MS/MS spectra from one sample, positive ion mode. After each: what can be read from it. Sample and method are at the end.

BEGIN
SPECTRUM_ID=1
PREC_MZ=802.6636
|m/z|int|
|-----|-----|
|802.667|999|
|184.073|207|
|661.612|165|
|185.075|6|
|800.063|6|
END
Likely the lipid PC O-38:1 (C46H92NO7P, [M+H]+). Estimated probability 0.79. RT = 8.4 min.
Fragment ions: m/z 802.667 precursor; m/z 661.612 C43H81O4+ loss of C3H12NO3P; m/z 184.073 C5H15NO4P+

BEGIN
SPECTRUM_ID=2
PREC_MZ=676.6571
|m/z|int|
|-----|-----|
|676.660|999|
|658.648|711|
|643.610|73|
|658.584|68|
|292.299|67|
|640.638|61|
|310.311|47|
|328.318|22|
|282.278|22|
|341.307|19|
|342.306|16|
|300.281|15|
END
Tentatively the lipid Cer 44:2;O2 (C44H85NO3, [M+H]+). Estimated probability 0.95. RT = 8.8 min.
Fragment ions: m/z 676.660 precursor; m/z 658.648 C44H84NO2+ loss of H2O; m/z 640.638 C44H82NO+ loss of 2 H2O; m/z 310.311 C20H40NO+; m/z 292.299 C20H38N+

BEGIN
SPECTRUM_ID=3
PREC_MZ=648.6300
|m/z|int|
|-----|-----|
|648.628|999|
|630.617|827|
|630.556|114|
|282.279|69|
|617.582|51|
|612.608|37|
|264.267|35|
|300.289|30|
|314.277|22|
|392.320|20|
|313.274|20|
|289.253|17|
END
Tentatively the lipid Cer 42:2;O2 (C42H81NO3, [M+H]+). Estimated probability 0.52. RT = 8.3 min.
Fragment ions: m/z 648.628 precursor; m/z 630.617 C42H80NO2+ loss of H2O; m/z 617.582 C41H77O3+ loss of CH5N; m/z 612.608 C42H78NO+ loss of 2 H2O; m/z 282.279 C18H36NO+; m/z 264.267 C18H34N+

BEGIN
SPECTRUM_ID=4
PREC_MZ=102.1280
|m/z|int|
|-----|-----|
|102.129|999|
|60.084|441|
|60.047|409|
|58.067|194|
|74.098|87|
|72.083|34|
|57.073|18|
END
Best ion formula, uncertain: C6H16N+. RT = 8.6 min

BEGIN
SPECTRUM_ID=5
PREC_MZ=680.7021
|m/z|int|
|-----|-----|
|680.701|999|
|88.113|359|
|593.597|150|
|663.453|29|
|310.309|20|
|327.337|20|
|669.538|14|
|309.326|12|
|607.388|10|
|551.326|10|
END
Tentative formulas, best first: C48H90N+ (49% of fragment height); C43H90N3O2+ (68% of fragment height). Low-mass fragments fit 88.113 C5H14N+. RT = 8.3 min

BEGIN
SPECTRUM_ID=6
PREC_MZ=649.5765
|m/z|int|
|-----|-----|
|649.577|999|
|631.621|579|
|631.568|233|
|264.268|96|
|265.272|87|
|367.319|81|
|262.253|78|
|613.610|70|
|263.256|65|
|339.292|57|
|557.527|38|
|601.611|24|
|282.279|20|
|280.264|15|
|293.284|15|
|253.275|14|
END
Composition C41H77O5+; not identified further. RT = 8.5 min

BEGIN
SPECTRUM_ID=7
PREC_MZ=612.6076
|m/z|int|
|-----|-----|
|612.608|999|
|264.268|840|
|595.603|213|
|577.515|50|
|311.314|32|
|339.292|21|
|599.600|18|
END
Tentatively the lipid Cer 42:2;O2 (C42H81NO3, [M+H-2H2O]+). Estimated probability 0.52. RT = 8.5 min.
Fragment ions: m/z 612.608 precursor; m/z 264.268 C18H34N+

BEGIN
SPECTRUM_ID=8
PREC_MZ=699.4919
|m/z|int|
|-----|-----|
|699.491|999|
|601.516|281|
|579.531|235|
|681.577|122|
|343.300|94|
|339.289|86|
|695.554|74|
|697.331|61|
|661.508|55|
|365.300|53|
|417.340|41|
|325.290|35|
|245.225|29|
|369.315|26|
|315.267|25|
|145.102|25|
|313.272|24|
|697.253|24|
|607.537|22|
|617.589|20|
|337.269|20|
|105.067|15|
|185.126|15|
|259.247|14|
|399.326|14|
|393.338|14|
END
Likely the lipid PA 34:0 (C37H73O8P, [M+Na]+). A better scan would help confirm this. Estimated probability 0.77. RT = 8.4 min.
Fragment ions: m/z 699.491 precursor; m/z 601.516 C37H70NaO4+ loss of H3PO4; m/z 579.531 C35H72NaO4+ loss of C2HO4P; m/z 393.338 C25H45O3+; m/z 365.300 C21H42NaO3+; m/z 343.300 C24H39O+; m/z 337.269 C19H38NaO3+; m/z 325.290 C24H37+; m/z 313.272 C19H37O3+; m/z 145.102 C11H13+

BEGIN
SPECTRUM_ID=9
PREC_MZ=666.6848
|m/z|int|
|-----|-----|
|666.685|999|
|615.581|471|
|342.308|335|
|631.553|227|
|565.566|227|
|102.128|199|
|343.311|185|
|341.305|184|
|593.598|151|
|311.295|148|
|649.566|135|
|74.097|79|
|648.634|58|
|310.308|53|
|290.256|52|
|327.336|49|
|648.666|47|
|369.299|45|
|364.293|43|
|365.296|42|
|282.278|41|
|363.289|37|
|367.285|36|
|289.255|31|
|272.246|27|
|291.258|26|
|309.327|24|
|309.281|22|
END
Low-mass fragments fit 102.128 C6H16N+, 74.097 C4H12N+. RT = 8.4 min

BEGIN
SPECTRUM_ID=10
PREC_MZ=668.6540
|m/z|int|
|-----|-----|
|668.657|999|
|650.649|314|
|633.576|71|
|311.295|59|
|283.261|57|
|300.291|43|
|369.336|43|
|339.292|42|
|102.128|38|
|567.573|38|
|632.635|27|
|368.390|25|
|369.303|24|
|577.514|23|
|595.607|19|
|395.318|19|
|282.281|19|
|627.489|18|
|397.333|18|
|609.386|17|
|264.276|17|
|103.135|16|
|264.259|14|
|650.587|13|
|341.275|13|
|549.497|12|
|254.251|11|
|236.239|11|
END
Likely formula C42H85NO4 ([M+H]+, ion C42H86NO4+). Class: Sphingolipids. Estimated probability 0.91. RT = 8.7 min.
Fragment ions: m/z 668.657 precursor; m/z 650.649 C42H84NO3+ loss of H2O; m/z 632.635 C42H82NO2+ loss of 2 H2O; m/z 567.573 C37H75O3+ loss of C5H11NO; m/z 369.336 C23H45O3+; m/z 368.390 C24H50NO+; m/z 311.295 C20H39O2+; m/z 300.291 C18H38NO2+; m/z 283.261 C18H35O2+; m/z 282.281 C18H36NO+; m/z 102.128 C6H16N+

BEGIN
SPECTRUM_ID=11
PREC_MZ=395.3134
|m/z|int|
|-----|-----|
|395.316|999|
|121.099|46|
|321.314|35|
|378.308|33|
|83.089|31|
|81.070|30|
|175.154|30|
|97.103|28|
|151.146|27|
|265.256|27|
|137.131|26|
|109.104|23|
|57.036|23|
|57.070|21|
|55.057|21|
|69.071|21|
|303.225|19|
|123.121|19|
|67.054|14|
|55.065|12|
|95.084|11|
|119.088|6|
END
Best ion formula, uncertain: C24H43O4+. A better scan would help confirm this. RT = 8.7 min

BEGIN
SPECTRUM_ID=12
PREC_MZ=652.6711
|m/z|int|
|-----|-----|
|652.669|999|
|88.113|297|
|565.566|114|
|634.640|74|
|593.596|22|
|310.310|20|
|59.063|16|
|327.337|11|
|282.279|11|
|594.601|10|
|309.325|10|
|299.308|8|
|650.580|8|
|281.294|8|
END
Tentative formulas, best first: C46H86N+ (54% of fragment height). Low-mass fragments fit 88.113 C5H14N+. RT = 8.6 min

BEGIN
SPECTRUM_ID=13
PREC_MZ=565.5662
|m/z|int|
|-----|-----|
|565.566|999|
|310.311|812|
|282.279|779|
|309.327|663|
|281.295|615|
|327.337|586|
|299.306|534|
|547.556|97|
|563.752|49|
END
Tentatively N-[2-(hexadecanoylamino)ethyl]octadecanamide, CCCCCCCCCCCCCCCCCC(=O)NCCNC(=O)CCCCCCCCCCCCCCC or a related isomer (C36H72N2O2, [M+H]+). Class: Fatty Acyls. Estimated probability 0.57. RT = 8.2 min.
Ranked candidates for C36H72N2O2 [M+H]+: N-[2-(hexadecanoylamino)ethyl]octadecanamide, CCCCCCCCCCCCCCCCCC(=O)NCCNC(=O)CCCCCCCCCCCCCCC (0.57); not listed (0.43)
Fragment ions: m/z 565.566 precursor; m/z 547.556 C36H71N2O+ loss of H2O; m/z 327.337 C20H43N2O+; m/z 310.311 C20H40NO+; m/z 309.327 C20H41N2+; m/z 299.306 C18H39N2O+; m/z 282.279 C18H36NO+; m/z 281.295 C18H37N2+

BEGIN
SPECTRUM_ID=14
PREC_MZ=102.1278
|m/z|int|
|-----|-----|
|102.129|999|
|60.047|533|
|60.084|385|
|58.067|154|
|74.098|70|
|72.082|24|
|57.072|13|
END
Best ion formula, uncertain: C6H16N+. RT = 8.3 min

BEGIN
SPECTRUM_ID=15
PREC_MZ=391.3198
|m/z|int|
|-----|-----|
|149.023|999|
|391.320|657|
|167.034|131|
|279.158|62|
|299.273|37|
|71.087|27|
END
Likely formula C25H42O3 ([M+H]+, ion C25H43O3+). RT = 8.4 min

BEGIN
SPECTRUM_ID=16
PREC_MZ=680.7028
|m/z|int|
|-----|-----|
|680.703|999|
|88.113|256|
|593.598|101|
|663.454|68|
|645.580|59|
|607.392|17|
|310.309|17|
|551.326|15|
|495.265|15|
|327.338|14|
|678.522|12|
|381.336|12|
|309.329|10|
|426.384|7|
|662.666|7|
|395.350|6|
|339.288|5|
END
Tentative formulas, best first: C48H90N+ (35% of fragment height). Low-mass fragments fit 88.113 C5H14N+. RT = 8.8 min

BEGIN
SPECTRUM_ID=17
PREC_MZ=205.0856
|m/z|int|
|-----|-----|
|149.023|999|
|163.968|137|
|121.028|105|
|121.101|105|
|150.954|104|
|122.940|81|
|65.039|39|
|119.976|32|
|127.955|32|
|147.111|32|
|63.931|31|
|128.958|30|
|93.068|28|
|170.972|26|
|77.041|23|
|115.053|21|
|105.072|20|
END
Likely Monobutyl phthalate, CCCCOC(=O)c1ccccc1C(=O)O or a close isomer (C12H14O4, [M+H-H2O]+). Class: Benzene and substituted derivatives. Estimated probability 0.80. RT = 8.4 min.
Ranked candidates for C12H14O4 [M+H-H2O]+: Monobutyl phthalate, CCCCOC(=O)c1ccccc1C(=O)O (0.38); not listed (0.62)
Fragment ions: m/z 149.023 C8H5O3+ loss of C4H8; m/z 121.101 C9H13+ loss of C3O3; m/z 121.028 C7H5O2+ loss of C5H8O

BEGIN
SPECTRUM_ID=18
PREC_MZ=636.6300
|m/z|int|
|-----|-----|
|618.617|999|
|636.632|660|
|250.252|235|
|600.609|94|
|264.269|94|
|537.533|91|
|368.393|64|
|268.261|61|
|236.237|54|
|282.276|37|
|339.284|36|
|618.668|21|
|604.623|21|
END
Tentatively the lipid Cer 41:1;O2 (C41H81NO3, [M+H]+). Estimated probability 0.53. RT = 8.8 min.
Fragment ions: m/z 636.632 precursor; m/z 618.617 C41H80NO2+ loss of H2O; m/z 600.609 C41H78NO+ loss of 2 H2O; m/z 268.261 C17H34NO+; m/z 264.269 C18H34N+; m/z 250.252 C17H32N+; m/z 236.237 C16H30N+

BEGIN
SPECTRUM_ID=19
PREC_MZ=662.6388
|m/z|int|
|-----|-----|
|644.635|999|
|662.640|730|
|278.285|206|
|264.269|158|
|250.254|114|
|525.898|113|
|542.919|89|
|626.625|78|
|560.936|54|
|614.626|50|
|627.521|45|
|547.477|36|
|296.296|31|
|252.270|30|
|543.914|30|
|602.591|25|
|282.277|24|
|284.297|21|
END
Tentatively the lipid Cer 43:2;O2 (C43H83NO3, [M+H]+). Estimated probability 0.56. RT = 8.7 min.
Fragment ions: m/z 662.640 precursor; m/z 644.635 C43H82NO2+ loss of H2O; m/z 626.625 C43H80NO+ loss of 2 H2O; m/z 614.626 C42H80NO+ loss of CH4O2; m/z 278.285 C19H36N+; m/z 264.269 C18H34N+; m/z 250.254 C17H32N+

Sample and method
Species: Homo sapiens
Medium: delipidated serum DMEM
Dose: 200 uM
Treatment: oleic acid
Genotype: empty vector
Time: 24 h
Method: QTOF positive mode
Strain: Huh7 Lok cell line
Material: cells
Dataset: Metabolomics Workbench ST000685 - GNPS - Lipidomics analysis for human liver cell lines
Tags: Metabolomics Workbench, ST000685, MS analysis
